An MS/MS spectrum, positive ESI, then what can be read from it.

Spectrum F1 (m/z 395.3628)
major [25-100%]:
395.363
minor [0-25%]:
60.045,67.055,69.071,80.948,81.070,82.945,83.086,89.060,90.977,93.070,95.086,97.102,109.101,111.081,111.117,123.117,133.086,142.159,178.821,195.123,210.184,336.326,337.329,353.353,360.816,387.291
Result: Ion formula probably C24H47N2O2+. (p = 0.71). RT = 6.7 min.
Peaks: 60.045 C2H6NO+; 67.055 C5H7+; 69.071 C5H9+; 81.070 C6H9+; 83.086 C6H11+; 93.070 C7H9+; 95.086 C7H11+; 97.102 C7H13+; 109.101 C8H13+; 111.081 C7H11O+; 111.117 C8H15+; 123.117 C9H15+; 142.159 C9H20N+; 336.326 C22H42NO+ (loss of C2H5NO); 353.353 C22H45N2O+ (loss of C2H2O); 395.363 C24H47N2O2+ (precursor)

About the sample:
Source: Homo sapiens
Instrument: Q Exactive
Material: blood plasma
Data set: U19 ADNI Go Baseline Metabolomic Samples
